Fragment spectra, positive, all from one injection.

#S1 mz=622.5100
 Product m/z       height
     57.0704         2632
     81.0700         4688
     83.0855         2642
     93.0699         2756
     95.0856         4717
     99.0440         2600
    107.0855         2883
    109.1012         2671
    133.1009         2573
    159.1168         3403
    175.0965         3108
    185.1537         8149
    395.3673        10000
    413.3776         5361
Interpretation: Small ions: 159.1168 C12H15+, 109.1012 C8H13+, 107.0855 C8H11+, 95.0856 C7H11+, 93.0699 C7H9+, 83.0855 C6H11+, 81.0700 C6H9+, 57.0704 C4H9+. Formula: undetermined. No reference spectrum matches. RT 382 s.

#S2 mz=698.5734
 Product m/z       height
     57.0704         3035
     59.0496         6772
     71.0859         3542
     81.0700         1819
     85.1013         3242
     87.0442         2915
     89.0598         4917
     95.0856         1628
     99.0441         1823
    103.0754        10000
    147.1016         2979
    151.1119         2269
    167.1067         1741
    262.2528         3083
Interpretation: Small ions: 151.1119 C10H15O+, 95.0856 C7H11+, 89.0598 C4H9O2+, 87.0442 C4H7O2+, 85.1013 C6H13+, 81.0700 C6H9+, 71.0859 C5H11+, 59.0496 C3H7O+, 57.0704 C4H9+. Ranked ion formulas (unconfirmed): C44H76NO5+, score 0.41. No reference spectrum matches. RT 383 s.

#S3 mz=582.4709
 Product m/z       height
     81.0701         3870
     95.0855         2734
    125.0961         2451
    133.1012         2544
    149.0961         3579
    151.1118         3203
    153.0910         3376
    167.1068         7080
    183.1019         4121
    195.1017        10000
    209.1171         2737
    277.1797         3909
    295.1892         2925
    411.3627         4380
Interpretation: Ranked ion formulas (unconfirmed): C34H64NO6+, score 0.50. If right, neutral C34H60O6, [M+NH4]+. Under C34H64NO6+: main product ions: 295.1892 C17H27O4+, 277.1797 C17H25O3+, 209.1171 C12H17O3+, 195.1017 C11H15O3+, 183.1019 C10H15O3+, 167.1068 C10H15O2+, 153.0910 C9H13O2+, 151.1118 C10H15O+, 95.0855 C7H11+, 81.0701 C6H9+. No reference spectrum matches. RT 383 s.

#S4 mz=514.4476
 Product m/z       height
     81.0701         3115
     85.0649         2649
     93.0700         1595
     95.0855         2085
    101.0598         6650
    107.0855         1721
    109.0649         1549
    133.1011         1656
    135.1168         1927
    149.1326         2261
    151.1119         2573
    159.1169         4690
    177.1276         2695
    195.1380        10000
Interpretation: Ranked ion formulas (unconfirmed): C30H60NO5+, score 0.85. Under C30H60NO5+: main product ions: 195.1380 C12H19O2+, 177.1276 C12H17O+, 159.1169 C12H15+, 151.1119 C10H15O+, 149.1326 C11H17+, 135.1168 C10H15+, 109.0649 C7H9O+, 107.0855 C8H11+, 101.0598 C5H9O2+, 95.0855 C7H11+, 93.0700 C7H9+, 85.0649 C5H9O+, 81.0701 C6H9+. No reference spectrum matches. RT 383 s.

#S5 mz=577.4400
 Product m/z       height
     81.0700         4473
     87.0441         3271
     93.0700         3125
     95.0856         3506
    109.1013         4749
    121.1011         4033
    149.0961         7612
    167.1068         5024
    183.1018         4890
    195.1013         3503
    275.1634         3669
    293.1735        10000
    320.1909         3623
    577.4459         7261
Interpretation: Small ions: 109.1013 C8H13+, 95.0856 C7H11+, 93.0700 C7H9+, 87.0441 C4H7O2+, 81.0700 C6H9+. Formula: undetermined. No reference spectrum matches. RT 384 s.

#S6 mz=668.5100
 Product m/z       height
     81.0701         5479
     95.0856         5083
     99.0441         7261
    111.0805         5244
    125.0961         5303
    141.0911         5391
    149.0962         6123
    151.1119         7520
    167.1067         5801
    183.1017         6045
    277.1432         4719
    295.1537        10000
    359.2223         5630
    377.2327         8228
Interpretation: Tentative composition C38H70NO8+. (p = 0.78). RT 384 s.
Peak assignments: m/z 81.0701 C6H9+; m/z 95.0856 C7H11+; m/z 99.0441 C5H7O2+; m/z 111.0805 C7H11O+; m/z 141.0911 C8H13O2+; m/z 151.1119 C10H15O+; m/z 167.1067 C10H15O2+; m/z 183.1017 C10H15O3+; m/z 277.1432 C16H21O4+; m/z 295.1537 C16H23O5+; m/z 359.2223 C22H31O4+

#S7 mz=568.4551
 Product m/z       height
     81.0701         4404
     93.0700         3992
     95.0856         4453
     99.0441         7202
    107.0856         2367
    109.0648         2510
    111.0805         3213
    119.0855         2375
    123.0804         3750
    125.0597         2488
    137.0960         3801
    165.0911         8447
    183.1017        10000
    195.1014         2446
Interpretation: Tentative composition C33H62NO6+. This scan alone may not settle the call. (p = 0.68). RT 384 s.
Peak assignments: m/z 81.0701 C6H9+; m/z 93.0700 C7H9+; m/z 95.0856 C7H11+; m/z 99.0441 C5H7O2+; m/z 107.0856 C8H11+; m/z 109.0648 C7H9O+; m/z 111.0805 C7H11O+; m/z 119.0855 C9H11+; m/z 125.0597 C7H9O2+; m/z 137.0960 C9H13O+; m/z 165.0911 C10H13O2+; m/z 183.1017 C10H15O3+; m/z 195.1014 C11H15O3+

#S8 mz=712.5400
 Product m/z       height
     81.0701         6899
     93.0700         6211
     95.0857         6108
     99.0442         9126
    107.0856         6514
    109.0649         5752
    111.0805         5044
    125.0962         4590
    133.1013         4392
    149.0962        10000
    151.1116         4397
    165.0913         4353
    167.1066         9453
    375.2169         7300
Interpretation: Small ions: 107.0856 C8H11+, 95.0857 C7H11+, 93.0700 C7H9+, 81.0701 C6H9+. Formula: undetermined. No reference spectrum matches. RT 385 s.

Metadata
Organism or sample type: Homo sapiens
MS platform: Q Exactive
Study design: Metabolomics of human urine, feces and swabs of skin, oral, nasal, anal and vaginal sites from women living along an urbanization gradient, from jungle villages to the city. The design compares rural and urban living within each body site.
Clinical group: healthy
Material: oral cavity
Extract: ethanol-water (9:1)
Method: C18 positive ESI, Q Exactive
Title: Amerindians UrbanizationGradient
Keywords: feces, urine, skin, urban
Repository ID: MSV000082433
